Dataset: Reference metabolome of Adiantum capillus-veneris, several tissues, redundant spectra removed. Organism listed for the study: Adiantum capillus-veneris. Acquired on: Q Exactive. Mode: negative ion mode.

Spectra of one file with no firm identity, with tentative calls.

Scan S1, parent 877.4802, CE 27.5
877.4800, 100 = C43H73O18- (precursor); 197.1183, 56 = C11H17O3-; 255.2329, 28 = C16H31O2-; 71.0138, 14 = C3H3O2-;
101.0244, 9 = C4H5O3-; 89.0245, 9 = C3H5O3-; 179.1079, 4 = C11H15O2-; 69.0345, 4 = C4H5O-;
113.0244, 4 = C5H5O3-; 241.1078, 3 = C12H17O5-; 85.0296, 3 = C4H5O2-; 397.1349, 3
Identity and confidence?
Best ion formula, uncertain: C43H73O18-.

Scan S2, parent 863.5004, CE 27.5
209.1182, 100 = C12H17O3-; 255.2329, 46 = C16H31O2-; 397.1349, 32; 227.1290, 17 = C12H19O4-;
71.0138, 16 = C3H3O2-; 89.0244, 12 = C3H5O3-; 101.0244, 10 = C4H5O3-; 379.1248, 7 = C15H23O11-;
415.1455, 7 = C15H27O13-; 113.0246, 7 = C5H5O3-; 210.1216, 5; 83.0503, 5 = C5H7O-;
125.0245, 5 = C6H5O3-; 163.1129, 5 = C11H15O-; 87.0088, 5 = C3H3O3-; 235.0819, 5 = C9H15O7-;
179.0561, 4 = C6H11O6-
Best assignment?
Best ion formula, uncertain: C43H75O17-.

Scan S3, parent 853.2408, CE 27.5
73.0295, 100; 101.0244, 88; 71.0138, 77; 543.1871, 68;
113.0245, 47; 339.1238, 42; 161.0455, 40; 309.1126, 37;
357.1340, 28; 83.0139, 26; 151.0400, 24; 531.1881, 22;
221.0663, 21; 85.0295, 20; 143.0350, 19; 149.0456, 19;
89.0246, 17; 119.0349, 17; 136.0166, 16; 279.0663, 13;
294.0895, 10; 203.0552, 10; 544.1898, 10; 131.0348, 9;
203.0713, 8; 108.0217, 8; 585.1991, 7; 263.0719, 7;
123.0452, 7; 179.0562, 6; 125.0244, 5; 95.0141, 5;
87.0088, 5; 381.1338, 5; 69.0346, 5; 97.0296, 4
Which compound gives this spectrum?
Small ions: 151.0400 C8H7O3-, 149.0456 C5H9O5-, 125.0244 C6H5O3-, 123.0452 C7H7O2-, 113.0245 C5H5O3-, 101.0244 C4H5O3-, 95.0141 C5H3O2-, 89.0246 C3H5O3-, 85.0295 C4H5O2-, 83.0139 C4H3O2-, 73.0295 C3H5O2-, 71.0138 C3H3O2-. Possible markers: 113.0245 (hexuronic acid or hexose fragment), 89.0246 (lactate).

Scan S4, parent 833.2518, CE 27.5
133.0143, 100 = C4H5O5-; 115.0038, 30 = C4H3O4-; 135.0453, 28 = C8H7O2-; 179.0350, 25 = C9H7O4-;
71.0138, 10 = C3H3O2-
Annotation?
Best ion formula, uncertain: C39H45O20-.

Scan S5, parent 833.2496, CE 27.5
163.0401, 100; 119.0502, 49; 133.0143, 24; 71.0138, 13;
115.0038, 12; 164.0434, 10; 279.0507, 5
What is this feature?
Small ions: 119.0502 C8H7O-, 115.0038 C4H3O4-, 71.0138 C3H3O2-.

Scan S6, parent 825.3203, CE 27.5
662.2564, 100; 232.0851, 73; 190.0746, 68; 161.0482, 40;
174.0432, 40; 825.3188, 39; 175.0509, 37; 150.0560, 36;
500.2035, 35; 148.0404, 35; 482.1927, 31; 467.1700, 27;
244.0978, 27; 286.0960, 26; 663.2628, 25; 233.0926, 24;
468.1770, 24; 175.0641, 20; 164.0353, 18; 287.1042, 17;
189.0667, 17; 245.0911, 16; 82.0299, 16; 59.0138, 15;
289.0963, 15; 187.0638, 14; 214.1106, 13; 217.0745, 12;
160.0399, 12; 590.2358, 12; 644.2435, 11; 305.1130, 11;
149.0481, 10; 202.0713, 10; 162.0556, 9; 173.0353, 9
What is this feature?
Small ions: 164.0353 C8H6NO3-, 150.0560 C8H8NO2-, 148.0404 C8H6NO2-, 82.0299 C4H4NO-, 59.0138 C2H3O2-.

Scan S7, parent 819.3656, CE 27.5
59.0138, 100 = C2H3O2-; 629.3537, 83; 611.3420, 38; 71.0138, 38 = C3H3O2-;
85.0295, 21 = C4H5O2-; 689.3757, 19 = C34H57O14-; 113.0246, 18 = C5H5O3-; 647.3644, 17 = C32H55O13-;
671.3631, 16; 135.0454, 16 = C8H7O2-; 125.0247, 16 = C6H5O3-; 630.3583, 15;
101.0244, 15 = C4H5O3-; 133.0294, 11 = C8H5O2-; 143.0349, 9 = C6H7O4-; 177.0193, 9 = C9H5O4-;
73.0295, 8 = C3H5O2-; 83.0139, 8 = C4H3O2-; 612.3486, 7; 124.0166, 5;
95.0138, 5 = C5H3O2-; 467.3010, 5; 97.0294, 5 = C5H5O2-; 690.3762, 5;
161.0457, 5 = C6H9O5-; 87.0088, 5 = C3H3O3-; 99.0090, 5 = C4H3O3-; 672.3648, 4;
485.3108, 4; 89.0242, 4 = C3H5O3-
What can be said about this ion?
Best ion formula, uncertain: C38H59O19-.

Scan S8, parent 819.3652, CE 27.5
59.0138, 100 = C2H3O2-; 629.3542, 63 = C32H53O12-; 611.3439, 31 = C32H51O11-; 71.0138, 29 = C3H3O2-;
101.0244, 21 = C4H5O3-; 689.3754, 18 = C34H57O14-; 85.0295, 17 = C4H5O2-; 113.0245, 17 = C5H5O3-;
647.3636, 15; 125.0246, 14 = C6H5O3-; 73.0294, 13 = C3H5O2-; 135.0451, 13 = C8H7O2-;
671.3630, 11; 630.3561, 11; 143.0349, 9 = C6H7O4-; 83.0138, 6 = C4H3O2-;
612.3446, 5; 95.0138, 4 = C5H3O2-; 89.0243, 4 = C3H5O3-; 97.0294, 4 = C5H5O2-;
690.3754, 4
What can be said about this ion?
Best ion formula, uncertain: C38H59O19-.

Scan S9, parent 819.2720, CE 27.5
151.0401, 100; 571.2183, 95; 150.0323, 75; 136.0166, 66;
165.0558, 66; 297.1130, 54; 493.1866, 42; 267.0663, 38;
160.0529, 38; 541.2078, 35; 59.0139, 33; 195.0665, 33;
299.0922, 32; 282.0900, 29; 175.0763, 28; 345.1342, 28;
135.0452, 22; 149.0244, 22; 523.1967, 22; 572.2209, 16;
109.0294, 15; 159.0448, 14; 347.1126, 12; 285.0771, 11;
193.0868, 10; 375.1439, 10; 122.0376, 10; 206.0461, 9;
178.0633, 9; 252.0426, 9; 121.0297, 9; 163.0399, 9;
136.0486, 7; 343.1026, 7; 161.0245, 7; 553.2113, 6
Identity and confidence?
Small ions: 151.0401 C8H7O3-, 149.0244 C8H5O3-, 109.0294 C6H5O2-, 59.0139 C2H3O2-.

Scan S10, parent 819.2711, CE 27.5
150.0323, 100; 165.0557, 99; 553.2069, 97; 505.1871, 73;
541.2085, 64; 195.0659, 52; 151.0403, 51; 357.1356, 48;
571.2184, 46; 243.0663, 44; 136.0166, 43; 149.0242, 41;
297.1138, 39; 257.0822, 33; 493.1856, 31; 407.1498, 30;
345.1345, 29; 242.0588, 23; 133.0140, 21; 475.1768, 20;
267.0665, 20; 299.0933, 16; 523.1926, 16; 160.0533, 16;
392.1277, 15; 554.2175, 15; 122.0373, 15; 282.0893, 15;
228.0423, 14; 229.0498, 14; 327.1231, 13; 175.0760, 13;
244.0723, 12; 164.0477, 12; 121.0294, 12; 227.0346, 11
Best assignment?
Small ions: 121.0294 C7H5O2-.

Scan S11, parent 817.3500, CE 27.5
59.0138, 100 = C2H3O2-; 627.3382, 57 = C32H51O12-; 609.3270, 33; 71.0138, 26 = C3H3O2-;
645.3487, 17 = C32H53O13-; 85.0295, 16 = C4H5O2-; 101.0245, 15 = C4H5O3-; 687.3591, 15;
113.0245, 15 = C5H5O3-; 125.0245, 13 = C6H5O3-; 669.3481, 11; 628.3408, 10;
143.0349, 8 = C6H7O4-; 73.0294, 8 = C3H5O2-; 83.0138, 7 = C4H3O2-; 610.3280, 5;
97.0294, 4 = C5H5O2-; 341.1031, 4 = C19H17O6-; 99.0087, 4 = C4H3O3-
Identity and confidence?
Best ion formula, uncertain: C38H57O19-.

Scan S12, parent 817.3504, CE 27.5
59.0138, 100 = C2H3O2-; 627.3382, 79 = C32H51O12-; 71.0138, 39 = C3H3O2-; 609.3284, 32 = C32H49O11-;
113.0245, 25 = C5H5O3-; 101.0244, 23 = C4H5O3-; 85.0295, 22 = C4H5O2-; 645.3488, 20 = C32H53O13-;
628.3414, 15; 125.0244, 13 = C6H5O3-; 73.0295, 12 = C3H5O2-; 89.0245, 12 = C3H5O3-;
143.0350, 10 = C6H7O4-; 687.3591, 9; 669.3495, 9 = C34H53O13-; 83.0139, 8 = C4H3O2-;
465.2857, 7 = C26H41O7-; 610.3306, 6; 95.0139, 5 = C5H3O2-; 87.0086, 5 = C3H3O3-;
483.2966, 5 = C26H43O8-; 97.0298, 5 = C5H5O2-; 99.0085, 4 = C4H3O3-; 119.0352, 4 = C4H7O4-;
161.0459, 4 = C6H9O5-; 646.3499, 4
What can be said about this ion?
Best ion formula, uncertain: C38H57O19-.

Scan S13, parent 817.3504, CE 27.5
59.0138, 100 = C2H3O2-; 627.3384, 77 = C32H51O12-; 71.0138, 43 = C3H3O2-; 609.3279, 32 = C32H49O11-;
113.0244, 26 = C5H5O3-; 85.0295, 23 = C4H5O2-; 101.0245, 21 = C4H5O3-; 645.3486, 18;
628.3427, 15; 89.0244, 13 = C3H5O3-; 125.0245, 12 = C6H5O3-; 73.0294, 11 = C3H5O2-;
687.3611, 10 = C34H55O14-; 143.0346, 9 = C6H7O4-; 669.3481, 9; 83.0137, 7 = C4H3O2-;
465.2863, 7 = C26H41O7-; 97.0293, 6 = C5H5O2-; 610.3292, 5; 87.0088, 5 = C3H3O3-;
95.0140, 5 = C5H3O2-
Which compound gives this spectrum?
Best ion formula, uncertain: C38H57O19-.

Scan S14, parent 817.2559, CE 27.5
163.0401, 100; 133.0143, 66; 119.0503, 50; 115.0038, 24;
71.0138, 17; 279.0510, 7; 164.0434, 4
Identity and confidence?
Small ions: 115.0038 C4H3O4-, 71.0138 C3H3O2-.

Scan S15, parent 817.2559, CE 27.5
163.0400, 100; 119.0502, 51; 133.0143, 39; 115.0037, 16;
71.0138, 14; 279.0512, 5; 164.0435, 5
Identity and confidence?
Small ions: 119.0502 C8H7O-, 115.0037 C4H3O4-, 71.0138 C3H3O2-.
